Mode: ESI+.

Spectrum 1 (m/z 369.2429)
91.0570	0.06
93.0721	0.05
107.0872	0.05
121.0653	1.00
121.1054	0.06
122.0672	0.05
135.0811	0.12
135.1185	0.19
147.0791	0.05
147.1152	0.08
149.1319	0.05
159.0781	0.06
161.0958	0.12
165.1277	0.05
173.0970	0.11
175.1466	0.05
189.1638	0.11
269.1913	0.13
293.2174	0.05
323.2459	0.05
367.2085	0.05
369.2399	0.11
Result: Ion C24H33O3+, likely [M+H]+ of C24H32O3; structure open. Estimated probability 0.89. Observed at 240 s.
Ranked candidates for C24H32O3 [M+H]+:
- CC(C=CC(=O)O)C1CCC2C3CCC4=CC(=O)C=CC4(C)C3CCC12C: 0.47
- none of these: 0.53
Peak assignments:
- 369.2399 = precursor
- 269.1913 = C19H25O+ (loss of C5H8O2)
- 189.1638 = C14H21+ (loss of C10H12O3)
- 173.0970 = C12H13O+ (loss of C12H20O2)
- 165.1277 = C11H17O+
- 161.0958 = C11H13O+
- 149.1319 = C11H17+
- 135.0811 = C9H11O+
- 121.0653 = C8H9O+

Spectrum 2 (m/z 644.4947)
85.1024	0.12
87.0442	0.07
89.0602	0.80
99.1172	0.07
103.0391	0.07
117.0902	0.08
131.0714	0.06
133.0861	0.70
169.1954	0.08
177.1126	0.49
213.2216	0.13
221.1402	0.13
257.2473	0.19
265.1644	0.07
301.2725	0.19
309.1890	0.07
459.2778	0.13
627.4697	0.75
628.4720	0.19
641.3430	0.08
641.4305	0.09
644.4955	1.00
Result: Ion C32H70NO11+, likely [M+NH4]+ of C32H66O11; structure open. This scan alone may not settle the call. Estimated probability 0.91. Observed at 269 s.
Ranked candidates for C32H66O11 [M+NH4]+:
- CCCCCCCCCCCCOCCOCCOCCOCCOCCOCCOCCOCCOCCOCCO: 0.46
- none of these: 0.54
Peak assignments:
- 644.4955 = precursor
- 627.4697 = C32H67O11+ (loss of NH3)
- 265.1644 = C12H25O6+
- 257.2473 = C16H33O2+
- 221.1402 = C13H19NO2+•
- 213.2216 = C14H29O+
- 177.1126 = C8H17O4+
- 169.1954 = C12H25+
- 133.0861 = C6H13O3+
- 131.0714 = C6H11O3+
- 117.0902 = C6H13O2+
- 103.0391 = C4H7O3+
- 99.1172 = C7H15+
- 89.0602 = C4H9O2+
- 87.0442 = C4H7O2+

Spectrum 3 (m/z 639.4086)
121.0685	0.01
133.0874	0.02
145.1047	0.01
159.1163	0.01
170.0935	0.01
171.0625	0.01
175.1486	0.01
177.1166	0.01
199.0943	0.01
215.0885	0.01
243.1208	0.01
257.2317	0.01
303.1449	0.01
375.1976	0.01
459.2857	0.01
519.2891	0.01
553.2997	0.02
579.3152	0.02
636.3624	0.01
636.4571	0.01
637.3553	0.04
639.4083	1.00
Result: Ion formula probably C33H60NaO10+. Observed at 264 s.

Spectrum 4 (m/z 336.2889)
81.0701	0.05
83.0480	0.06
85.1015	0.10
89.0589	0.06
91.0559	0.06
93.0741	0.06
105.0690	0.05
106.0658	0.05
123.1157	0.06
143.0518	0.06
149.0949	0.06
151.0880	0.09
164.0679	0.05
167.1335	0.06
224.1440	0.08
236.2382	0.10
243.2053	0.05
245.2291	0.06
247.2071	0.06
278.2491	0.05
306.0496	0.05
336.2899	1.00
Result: Ion formula probably C21H38NO2+. Observed at 245 s.

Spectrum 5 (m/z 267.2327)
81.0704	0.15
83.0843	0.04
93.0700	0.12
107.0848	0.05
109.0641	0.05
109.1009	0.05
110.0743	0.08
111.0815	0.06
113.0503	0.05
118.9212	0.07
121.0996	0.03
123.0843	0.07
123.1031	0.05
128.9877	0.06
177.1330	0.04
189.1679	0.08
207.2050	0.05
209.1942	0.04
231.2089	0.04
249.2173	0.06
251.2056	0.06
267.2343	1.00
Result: Fragments with one fitting formula: 111.0815 C7H11O+, 109.1009 C8H13+, 93.0700 C7H9+, 81.0704 C6H9+. Observed at 259 s.

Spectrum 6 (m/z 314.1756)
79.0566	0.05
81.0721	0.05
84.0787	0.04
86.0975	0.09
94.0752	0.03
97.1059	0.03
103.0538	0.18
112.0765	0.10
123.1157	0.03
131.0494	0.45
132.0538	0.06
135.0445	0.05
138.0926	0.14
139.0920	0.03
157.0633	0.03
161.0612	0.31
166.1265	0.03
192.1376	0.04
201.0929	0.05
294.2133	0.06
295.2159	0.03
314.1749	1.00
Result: Ion formula probably C19H24NO3+. This scan alone may not settle the call. Estimated probability 0.90. Observed at 233 s.
Peak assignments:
- 314.1749 = precursor
- 192.1376 = C12H18NO+ (loss of C7H6O2)
- 135.0445 = C8H7O2+ (loss of C11H17NO)
- 131.0494 = C9H7O+ (loss of C10H17NO2)
- 112.0765 = C6H10NO+
- 103.0538 = C8H7+
- 86.0975 = C5H12N+

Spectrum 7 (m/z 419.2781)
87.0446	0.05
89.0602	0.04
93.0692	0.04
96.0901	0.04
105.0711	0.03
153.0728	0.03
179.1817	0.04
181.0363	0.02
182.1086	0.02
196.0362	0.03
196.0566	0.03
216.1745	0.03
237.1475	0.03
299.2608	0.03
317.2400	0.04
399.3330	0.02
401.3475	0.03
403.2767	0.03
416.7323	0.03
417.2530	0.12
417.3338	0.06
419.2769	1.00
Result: Fragments with one fitting formula: 93.0692 C7H9+, 89.0602 C4H9O2+, 87.0446 C4H7O2+. Often a marker: 89.0602 (polyethylene glycol unit); isomers are possible. Observed at 259 s.

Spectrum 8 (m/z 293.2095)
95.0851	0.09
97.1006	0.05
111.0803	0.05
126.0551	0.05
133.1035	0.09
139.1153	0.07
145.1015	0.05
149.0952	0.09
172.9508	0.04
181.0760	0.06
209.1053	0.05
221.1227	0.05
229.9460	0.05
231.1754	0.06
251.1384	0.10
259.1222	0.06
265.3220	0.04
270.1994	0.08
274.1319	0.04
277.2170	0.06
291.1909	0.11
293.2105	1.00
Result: Fragments with one fitting formula: 145.1015 C11H13+, 97.1006 C7H13+, 95.0851 C7H11+. Observed at 263 s.

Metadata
Organism or sample type: Homo sapiens
Mass spectrometer: maXis
This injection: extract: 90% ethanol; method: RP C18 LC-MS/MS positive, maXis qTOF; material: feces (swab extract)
Data set: AMG 500 antibiotics 09222016
Tags: Fecal, American Gut, antibiotic
MassIVE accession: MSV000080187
